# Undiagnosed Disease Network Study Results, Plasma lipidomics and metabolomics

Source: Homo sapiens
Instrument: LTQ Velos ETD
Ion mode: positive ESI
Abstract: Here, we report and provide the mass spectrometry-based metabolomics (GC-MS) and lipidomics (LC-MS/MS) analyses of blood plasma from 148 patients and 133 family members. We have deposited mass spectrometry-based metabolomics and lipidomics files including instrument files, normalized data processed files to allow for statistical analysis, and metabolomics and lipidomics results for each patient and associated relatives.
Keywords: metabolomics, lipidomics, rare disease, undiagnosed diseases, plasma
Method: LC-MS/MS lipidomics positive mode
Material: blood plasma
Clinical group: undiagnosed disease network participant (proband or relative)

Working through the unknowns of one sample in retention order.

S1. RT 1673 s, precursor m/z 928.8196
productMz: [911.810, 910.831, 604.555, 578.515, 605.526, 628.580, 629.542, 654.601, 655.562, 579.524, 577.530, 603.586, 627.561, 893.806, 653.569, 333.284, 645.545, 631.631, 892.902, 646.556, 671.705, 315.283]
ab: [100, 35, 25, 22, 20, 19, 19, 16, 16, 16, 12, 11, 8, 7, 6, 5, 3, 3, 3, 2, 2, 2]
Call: Ion formula C59H108NO6+; adduct and structure open. What was isolated is the M+2 isotope of that ion.

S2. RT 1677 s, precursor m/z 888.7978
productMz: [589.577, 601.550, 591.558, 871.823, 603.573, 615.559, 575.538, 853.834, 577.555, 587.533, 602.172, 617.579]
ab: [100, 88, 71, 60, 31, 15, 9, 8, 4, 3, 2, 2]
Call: Best ion formula, uncertain: C56H106NO6+.
Peak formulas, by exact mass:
- 575.538: C38H71O3+
- 615.559: C40H73NO3+•

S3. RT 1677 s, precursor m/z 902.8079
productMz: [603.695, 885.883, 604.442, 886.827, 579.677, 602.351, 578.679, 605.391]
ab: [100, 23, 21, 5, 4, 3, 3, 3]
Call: Best ion formula, uncertain: C57H106NO6+. What was isolated is the M+2 isotope of that ion.

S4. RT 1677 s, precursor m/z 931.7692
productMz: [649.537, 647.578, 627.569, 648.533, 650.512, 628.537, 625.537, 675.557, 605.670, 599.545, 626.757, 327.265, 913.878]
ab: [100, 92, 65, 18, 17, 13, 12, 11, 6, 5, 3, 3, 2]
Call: Ion C59H104NaO6+, likely [M+Na]+ of C59H104O6; structure open. A better scan would help confirm this.
Peak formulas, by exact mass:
- 648.533: C40H72O6+•
- 675.557: C42H75O6+

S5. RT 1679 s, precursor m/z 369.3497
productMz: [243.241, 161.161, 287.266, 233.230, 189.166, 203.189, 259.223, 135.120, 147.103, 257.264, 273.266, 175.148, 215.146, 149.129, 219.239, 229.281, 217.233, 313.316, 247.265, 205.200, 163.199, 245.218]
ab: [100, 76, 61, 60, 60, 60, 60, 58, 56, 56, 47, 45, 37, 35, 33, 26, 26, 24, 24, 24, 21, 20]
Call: Best ion formula, uncertain: C27H45+. A better scan would help confirm this. Much of the strong signal is not assigned to this ion.

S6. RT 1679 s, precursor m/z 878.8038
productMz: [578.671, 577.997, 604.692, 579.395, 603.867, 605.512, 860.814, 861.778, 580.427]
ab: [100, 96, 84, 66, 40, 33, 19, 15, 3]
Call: Best ion formula, uncertain: C55H106NO6+. What was isolated is the M+2 isotope of that ion.

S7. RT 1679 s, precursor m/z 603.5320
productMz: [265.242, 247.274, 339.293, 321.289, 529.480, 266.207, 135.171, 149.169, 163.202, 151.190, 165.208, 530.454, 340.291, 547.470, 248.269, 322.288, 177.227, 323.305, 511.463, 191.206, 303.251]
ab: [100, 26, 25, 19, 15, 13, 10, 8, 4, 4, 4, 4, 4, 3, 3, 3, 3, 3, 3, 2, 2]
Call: Best ion formula, uncertain: C39H71O4+. Much of the strong signal is not assigned to this ion.

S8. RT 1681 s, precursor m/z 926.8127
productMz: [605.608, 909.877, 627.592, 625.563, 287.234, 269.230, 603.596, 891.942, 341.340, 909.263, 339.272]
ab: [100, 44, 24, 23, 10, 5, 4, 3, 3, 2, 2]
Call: Ion formula C59H108NO6+; adduct and structure open. A better scan would help confirm this.
Peak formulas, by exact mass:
- 627.592: C39H79O5+

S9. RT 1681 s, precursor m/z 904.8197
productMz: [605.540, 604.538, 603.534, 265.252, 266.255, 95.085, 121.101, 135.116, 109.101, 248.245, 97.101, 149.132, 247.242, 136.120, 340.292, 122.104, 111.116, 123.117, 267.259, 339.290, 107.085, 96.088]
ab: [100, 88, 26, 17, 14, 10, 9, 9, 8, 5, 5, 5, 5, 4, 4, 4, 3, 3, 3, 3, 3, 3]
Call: Ion formula C57H108NO6+; adduct and structure open. What was isolated is the M+2 isotope of that ion.

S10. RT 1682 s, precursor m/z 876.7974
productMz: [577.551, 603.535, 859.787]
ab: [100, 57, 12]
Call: Best ion formula, uncertain: C55H106NO6+.

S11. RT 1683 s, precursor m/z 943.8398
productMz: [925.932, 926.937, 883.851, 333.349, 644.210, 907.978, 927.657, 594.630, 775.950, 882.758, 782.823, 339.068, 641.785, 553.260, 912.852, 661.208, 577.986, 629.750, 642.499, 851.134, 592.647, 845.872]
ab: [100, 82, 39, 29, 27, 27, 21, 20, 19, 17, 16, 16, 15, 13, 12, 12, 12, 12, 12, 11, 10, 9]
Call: Best ion formula, uncertain: C59H111N2O6+. Another ion of the same compound would help confirm this.

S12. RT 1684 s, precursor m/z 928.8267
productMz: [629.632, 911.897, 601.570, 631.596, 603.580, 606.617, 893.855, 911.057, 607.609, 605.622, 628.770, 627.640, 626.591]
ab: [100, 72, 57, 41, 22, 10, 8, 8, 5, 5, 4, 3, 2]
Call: Ion formula C59H110NO6+; adduct and structure open. A better scan would help confirm this.

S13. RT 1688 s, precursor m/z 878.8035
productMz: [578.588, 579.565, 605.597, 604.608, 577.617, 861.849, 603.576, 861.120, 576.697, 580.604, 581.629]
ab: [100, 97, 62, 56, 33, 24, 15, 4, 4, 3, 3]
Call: Ion formula C55H106NO6+; adduct and structure open. What was isolated is the M+2 isotope of that ion.

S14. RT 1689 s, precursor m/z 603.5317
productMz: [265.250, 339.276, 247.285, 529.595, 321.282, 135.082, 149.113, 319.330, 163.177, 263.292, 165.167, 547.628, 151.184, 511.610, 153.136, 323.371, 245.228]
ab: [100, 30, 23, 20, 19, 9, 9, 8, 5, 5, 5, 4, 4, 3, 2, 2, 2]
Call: Ion formula C39H71O4+; adduct and structure open. A better scan would help confirm this. Much of the strong signal is not assigned to this ion.

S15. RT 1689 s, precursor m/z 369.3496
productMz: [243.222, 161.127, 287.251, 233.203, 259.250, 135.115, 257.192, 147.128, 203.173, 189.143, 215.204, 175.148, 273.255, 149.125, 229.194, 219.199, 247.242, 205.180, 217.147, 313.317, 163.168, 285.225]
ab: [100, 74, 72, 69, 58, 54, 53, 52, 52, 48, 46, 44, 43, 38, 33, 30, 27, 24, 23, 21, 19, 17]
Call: Best ion formula, uncertain: C27H45+. A better scan would help confirm this. Much of the strong signal is not assigned to this ion.

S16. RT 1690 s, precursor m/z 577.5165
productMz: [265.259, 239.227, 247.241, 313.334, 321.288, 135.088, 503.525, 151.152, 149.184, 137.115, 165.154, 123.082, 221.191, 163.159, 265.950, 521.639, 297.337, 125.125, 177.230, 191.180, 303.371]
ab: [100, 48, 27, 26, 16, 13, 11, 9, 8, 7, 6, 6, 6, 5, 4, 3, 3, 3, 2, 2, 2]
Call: Best ion formula, uncertain: C37H69O4+.

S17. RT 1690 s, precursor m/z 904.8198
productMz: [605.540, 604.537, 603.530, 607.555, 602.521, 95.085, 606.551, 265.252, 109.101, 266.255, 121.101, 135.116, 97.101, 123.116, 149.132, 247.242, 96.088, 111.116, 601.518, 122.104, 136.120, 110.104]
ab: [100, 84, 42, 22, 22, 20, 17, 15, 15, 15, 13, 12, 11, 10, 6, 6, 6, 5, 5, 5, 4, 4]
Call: Ion formula C57H108NO6+; adduct and structure open. What was isolated is the M+2 isotope of that ion.

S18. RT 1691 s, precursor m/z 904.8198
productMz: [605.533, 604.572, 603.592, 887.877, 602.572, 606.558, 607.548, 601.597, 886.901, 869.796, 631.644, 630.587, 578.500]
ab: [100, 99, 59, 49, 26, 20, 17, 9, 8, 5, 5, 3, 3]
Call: Ion formula C57H108NO6+; adduct and structure open. What was isolated is the M+2 isotope of that ion.

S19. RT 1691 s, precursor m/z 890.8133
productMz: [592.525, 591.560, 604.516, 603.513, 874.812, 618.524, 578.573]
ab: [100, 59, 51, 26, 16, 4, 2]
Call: Best ion formula, uncertain: C56H108NO6+.

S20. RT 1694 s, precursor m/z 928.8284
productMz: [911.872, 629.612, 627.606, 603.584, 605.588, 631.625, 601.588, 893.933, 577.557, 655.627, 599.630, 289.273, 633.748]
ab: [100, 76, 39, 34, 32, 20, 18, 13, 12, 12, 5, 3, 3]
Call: Ion formula C59H110NO6+; adduct and structure open.

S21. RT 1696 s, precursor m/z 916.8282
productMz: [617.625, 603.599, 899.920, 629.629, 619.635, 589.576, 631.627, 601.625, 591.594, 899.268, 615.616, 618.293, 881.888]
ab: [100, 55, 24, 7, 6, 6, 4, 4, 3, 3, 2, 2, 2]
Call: Ion formula C58H110NO6+; adduct and structure open. A better scan would help confirm this.

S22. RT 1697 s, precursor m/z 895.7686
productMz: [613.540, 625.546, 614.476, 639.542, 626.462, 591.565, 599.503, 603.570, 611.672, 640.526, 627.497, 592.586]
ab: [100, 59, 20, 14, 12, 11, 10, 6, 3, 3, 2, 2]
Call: Ion formula C56H104NaO6+; adduct and structure open. A better scan would help confirm this.
